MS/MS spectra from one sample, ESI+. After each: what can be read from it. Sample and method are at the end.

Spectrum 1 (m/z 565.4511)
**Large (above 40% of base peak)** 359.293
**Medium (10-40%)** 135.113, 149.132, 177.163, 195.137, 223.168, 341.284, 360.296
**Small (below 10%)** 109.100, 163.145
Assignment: Small ions: 149.132 C11H17+, 109.100 C8H13+. Retention time: 5.3 min.

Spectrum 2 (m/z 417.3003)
**Large (above 40% of base peak)** 137.058 [C8H9O2+], 165.091 [C10H13O2+]
**Medium (10-40%)** 163.147 [C12H19+], 177.093, 189.090 [C12H13O2+], 199.113, 204.111, 217.122 [C14H17O2+], 399.287 [C26H39O3+ (loss of H2O)], 400.299
Assignment: Ion formula probably C26H41O4+. Estimated probability 0.55. Retention time: 5.5 min.

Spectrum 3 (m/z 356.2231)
**Large (above 40% of base peak)** 135.043 [C8H7O2+]
**Medium (10-40%)** 81.069 [C6H9+], 95.087, 109.099, 121.099 [C9H13+], 131.048 [C9H7O+], 135.116 [C10H15+], 149.133, 255.143, 356.223 [precursor]
Assignment: Ion formula probably C22H30NO3+. This scan alone may not settle the call. Estimated probability 0.75. Retention time: 5.2 min.

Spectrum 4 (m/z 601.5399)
**Large (above 40% of base peak)** 265.251 [C18H33O+], 283.262 [C18H35O2+]
**Medium (10-40%)** 83.084 [C6H11+], 97.100 [C7H13+], 121.100 [C9H13+], 247.241 [C18H31+], 284.266
**Small (below 10%)** 95.084 [C7H11+], 135.115 [C10H15+], 153.125 [C10H17O+]
Assignment: Ion formula probably C36H73O6+. This scan alone may not settle the call. Estimated probability 0.77. Retention time: 5.5 min.

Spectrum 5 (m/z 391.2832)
**Large (above 40% of base peak)** 137.058 [C8H9O2+], 177.088
**Medium (10-40%)** 191.106 [C12H15O2+], 373.276
**Small (below 10%)** 109.064, 138.064, 151.074 [C9H11O2+], 163.073 [C10H11O2+], 165.089 [C10H13O2+], 192.109
Assignment: Likely formula C24H38O4 ([M+H]+, ion C24H39O4+). This scan alone may not settle the call. Estimated probability 0.75. Retention time: 5.6 min.

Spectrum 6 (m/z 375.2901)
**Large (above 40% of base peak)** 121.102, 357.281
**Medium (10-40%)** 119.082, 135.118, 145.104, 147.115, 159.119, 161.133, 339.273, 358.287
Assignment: Ion formula C24H39O3+; adduct and structure open. Retention time: 5.4 min.

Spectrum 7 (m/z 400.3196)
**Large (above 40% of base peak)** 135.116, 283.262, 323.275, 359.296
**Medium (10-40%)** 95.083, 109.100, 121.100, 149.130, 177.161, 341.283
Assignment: Ion formula C26H42NO2+; adduct and structure open. This scan alone may not settle the call. Retention time: 5.3 min.

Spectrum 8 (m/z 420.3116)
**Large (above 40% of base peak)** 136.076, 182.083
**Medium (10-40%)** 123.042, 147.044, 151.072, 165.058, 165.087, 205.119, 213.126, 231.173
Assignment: Ion formula C25H42NO4+; adduct and structure open. Retention time: 5.9 min.

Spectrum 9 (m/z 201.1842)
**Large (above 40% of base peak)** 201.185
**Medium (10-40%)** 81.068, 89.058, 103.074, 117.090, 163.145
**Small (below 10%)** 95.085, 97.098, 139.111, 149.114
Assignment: Likely formula C12H24O2 ([M+H]+, ion C12H25O2+). Retention time: 5.2 min.

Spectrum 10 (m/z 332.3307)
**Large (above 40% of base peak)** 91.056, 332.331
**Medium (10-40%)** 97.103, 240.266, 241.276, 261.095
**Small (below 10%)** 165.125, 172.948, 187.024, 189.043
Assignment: Ion formula probably C23H42N+. Retention time: 5.4 min.

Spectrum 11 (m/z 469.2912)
**Large (above 40% of base peak)** 98.984 [H4O4P+], 155.008 [C3H8O5P+]
**Medium (10-40%)** 135.117 [C10H15+], 173.019 [C3H10O6P+], 229.042
**Small (below 10%)** 83.085 [C6H11+], 97.099 [C7H13+], 109.099 [C8H13+], 156.010, 297.286
Assignment: Tentatively the lipid LPG O-16:1 (C22H45O8P, [M+H]+). Estimated probability 0.56. Retention time: 5.1 min.

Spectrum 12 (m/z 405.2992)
**Large (above 40% of base peak)** 151.075 [C9H11O2+]
**Medium (10-40%)** 191.106 [C12H15O2+], 387.288 [C25H39O3+ (loss of H2O)]
**Small (below 10%)** 123.077, 152.077, 177.091, 205.122, 386.283, 388.289, 405.297 [precursor]
Assignment: Likely 11'-Carboxy-gamma-chromanol, Cc1c(O)cc2c(c1C)OC(C)(CCCC(C)CCCC(C)CCC(=O)O)CC2 or a close isomer (C25H40O4, [M+H]+). Estimated probability 0.71. Retention time: 6.0 min.
Ranked candidates for C25H40O4 [M+H]+: 11'-Carboxy-gamma-chromanol, Cc1c(O)cc2c(c1C)OC(C)(CCCC(C)CCCC(C)CCC(=O)O)CC2 (71%); other (29%)

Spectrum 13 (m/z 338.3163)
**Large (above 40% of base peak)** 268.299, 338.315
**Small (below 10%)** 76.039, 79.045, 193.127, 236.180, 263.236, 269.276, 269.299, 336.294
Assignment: Small ions: 76.039 C2H6NO2+. Formula candidates: C20H40N3O+, score 0.09. Retention time: 5.6 min.

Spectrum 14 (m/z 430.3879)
**Large (above 40% of base peak)** 311.294 [C20H39O2+], 428.374, 430.389 [precursor]
**Medium (10-40%)** 85.027 [C4H5O2+], 312.296
**Small (below 10%)** 151.072, 267.270, 369.298, 370.302, 428.285
Assignment: Ion formula probably C25H52NO4+. Estimated probability 0.69. Retention time: 6.0 min.
Ranked candidates for C25H52NO4 [M]+: bis(2-hydroxyethyl)-methyl-(2-octadecanoyloxyethyl)azanium, CCCCCCCCCCCCCCCCCC(=O)OCC[N+](C)(CCO)CCO (21%); other (79%)

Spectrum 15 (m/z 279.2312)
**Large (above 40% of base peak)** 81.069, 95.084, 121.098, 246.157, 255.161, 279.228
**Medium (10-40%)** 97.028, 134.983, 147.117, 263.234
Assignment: Ion formula probably C18H31O2+. Much of the strong signal is not assigned to this ion. Retention time: 5.3 min.

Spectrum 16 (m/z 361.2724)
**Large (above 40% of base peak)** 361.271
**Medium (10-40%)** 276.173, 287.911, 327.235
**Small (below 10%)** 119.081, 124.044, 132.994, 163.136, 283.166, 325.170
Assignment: Ion formula probably C23H37O3+. This scan alone may not settle the call. Retention time: 5.9 min.

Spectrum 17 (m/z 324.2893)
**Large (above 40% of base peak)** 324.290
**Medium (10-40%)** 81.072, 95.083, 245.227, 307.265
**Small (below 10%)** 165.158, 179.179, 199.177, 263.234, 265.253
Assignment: Ion formula C20H38NO2+; adduct and structure open. Retention time: 5.5 min.

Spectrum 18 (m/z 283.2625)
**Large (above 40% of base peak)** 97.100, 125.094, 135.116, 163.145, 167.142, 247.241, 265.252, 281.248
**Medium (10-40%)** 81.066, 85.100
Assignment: Ion formula C18H35O2+; adduct and structure open. Retention time: 5.4 min.

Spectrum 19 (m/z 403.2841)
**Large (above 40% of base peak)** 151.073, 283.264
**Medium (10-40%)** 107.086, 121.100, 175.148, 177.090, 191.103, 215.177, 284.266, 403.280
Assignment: Ion formula probably C25H39O4+. This scan alone may not settle the call. Retention time: 5.2 min.

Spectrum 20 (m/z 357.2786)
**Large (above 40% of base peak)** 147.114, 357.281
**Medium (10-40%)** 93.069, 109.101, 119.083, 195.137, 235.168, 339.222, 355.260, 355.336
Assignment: Small ions: 109.101 C8H13+. Retention time: 5.3 min.

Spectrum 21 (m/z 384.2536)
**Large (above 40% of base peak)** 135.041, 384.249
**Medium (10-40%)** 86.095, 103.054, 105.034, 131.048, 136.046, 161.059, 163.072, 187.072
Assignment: Ion formula C24H34NO3+; adduct and structure open. Retention time: 5.9 min.

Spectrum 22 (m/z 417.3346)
**Large (above 40% of base peak)** 137.059 [C8H9O2+], 417.333 [precursor]
**Medium (10-40%)** 138.066, 165.088, 177.088, 207.102, 399.289
**Small (below 10%)** 109.064 [C7H9O+], 163.073 [C10H11O2+], 191.105 [C12H15O2+]
Assignment: Ion formula C27H45O3+; adduct and structure open. This scan alone may not settle the call. Estimated probability 0.93. Retention time: 5.5 min.
Ranked candidates for C27H46O4 [M+H-H2O]+: [16]-Gingerol, CCCCCCCCCCCCCCCC(O)CC(=O)CCc1ccc(O)c(OC)c1 (18%); other (82%)

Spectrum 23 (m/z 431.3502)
**Large (above 40% of base peak)** 151.073 [C9H11O2+], 191.106 [C12H15O2+]
**Medium (10-40%)** 152.076, 177.091 [C11H13O2+], 205.120 [C13H17O2+], 429.314, 431.346 [precursor]
**Small (below 10%)** 165.091 [C10H13O2+], 192.111, 413.342
Assignment: Ion formula probably C28H47O3+. Estimated probability 0.82. Retention time: 5.4 min.
Ranked candidates for C28H46O3 [M+H]+: Cc1c(O)cc2c(c1C)OC(C)(CCCC(C)CCCC(C)CCCC(C)C=O)CC2 (in silico) (13%); Cc1c(O)cc2c(c1C)OC(C)(CCCC(C)CCCC(C)CCC1OC1(C)C)CC2 (in silico) (4%); other (83%)

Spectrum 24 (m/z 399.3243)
**Large (above 40% of base peak)** 399.324 [precursor]
**Medium (10-40%)** 357.279 [C24H37O2+ (loss of C3H6)]
**Small (below 10%)** 135.114, 175.152, 215.177 [C16H23+], 229.193 [C17H25+], 243.213, 263.199 [C17H27O2+], 341.282 [C24H37O+ (loss of C3H6O)], 359.295 [C24H39O2+ (loss of C3H4)]
Assignment: Ion formula probably C27H43O2+. Estimated probability 0.80. Retention time: 5.3 min.

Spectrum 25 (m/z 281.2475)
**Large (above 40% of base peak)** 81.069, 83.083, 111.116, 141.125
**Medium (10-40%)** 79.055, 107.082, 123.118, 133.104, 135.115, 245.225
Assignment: Ion formula C18H33O2+; adduct and structure open. This scan alone may not settle the call. Much of the strong signal is not assigned to this ion. Retention time: 5.7 min.

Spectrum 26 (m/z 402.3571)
**Large (above 40% of base peak)** 283.262 [C18H35O2+], 402.355 [precursor]
**Medium (10-40%)** 95.083 [C7H11+], 284.266, 323.274, 341.285, 359.293
**Small (below 10%)** 109.100 [C8H13+], 135.117 [C10H15+], 149.129
Assignment: Ion formula probably C23H48NO4+. Estimated probability 0.56. Retention time: 5.2 min.
Ranked candidates for C23H44O4 [M+NH4]+: 8-octanoyloxypentadecanoic acid, CCCCCCCC(=O)OC(CCCCCCC)CCCCCCC(=O)O (10%); 12-(oxan-2-yloxy)octadecanoic acid, CCCCCCC(CCCCCCCCCCC(=O)O)OC1CCCCO1 (6%); 8-nonanoyloxytetradecanoic acid, CCCCCCCCC(=O)OC(CCCCCC)CCCCCCC(=O)O (6%); 9-hexanoyloxyheptadecanoic acid, CCCCCCCCC(CCCCCCCC(=O)O)OC(=O)CCCCC (4%); 9-butanoyloxynonadecanoic acid, CCCCCCCCCCC(CCCCCCCC(=O)O)OC(=O)CCC (4%); other (70%)

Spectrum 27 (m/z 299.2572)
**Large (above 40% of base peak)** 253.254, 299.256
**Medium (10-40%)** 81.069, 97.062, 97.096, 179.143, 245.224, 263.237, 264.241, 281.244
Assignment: Ion formula C18H35O3+; adduct and structure open. Retention time: 5.6 min.

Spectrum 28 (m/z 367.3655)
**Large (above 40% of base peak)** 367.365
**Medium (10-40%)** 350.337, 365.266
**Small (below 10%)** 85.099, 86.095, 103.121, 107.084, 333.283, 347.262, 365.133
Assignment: Ion formula probably C23H47N2O+. Retention time: 5.1 min.

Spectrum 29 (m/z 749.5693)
**Large (above 40% of base peak)** 357.278 [C24H37O2+]
**Medium (10-40%)** 229.195 [C17H25+], 358.281
**Small (below 10%)** 107.084 [C8H11+], 135.113, 145.100 [C11H13+], 215.180 [C16H23+], 263.197 [C17H27O2+], 275.200 [C18H27O2+], 339.275
Assignment: Ion formula probably C48H77O6+. Estimated probability 0.55. Retention time: 5.8 min.

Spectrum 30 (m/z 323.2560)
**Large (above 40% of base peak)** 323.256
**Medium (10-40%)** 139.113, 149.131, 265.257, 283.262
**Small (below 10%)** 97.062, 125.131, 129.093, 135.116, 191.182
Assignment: Ion formula probably C20H35O3+. This scan alone may not settle the call. Retention time: 5.5 min.

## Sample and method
Source: Homo sapiens
Mass spectrometer: maXis
Study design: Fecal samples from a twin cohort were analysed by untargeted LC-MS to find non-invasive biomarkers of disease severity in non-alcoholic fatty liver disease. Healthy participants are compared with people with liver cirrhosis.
Sample metadata: extract: methanol-water (1:1); clinical group: healthy; material: feces; method: reverse phase C18, ESI positive, maXis II
Title: twin study
Tags: fecal, NAFLD, twins
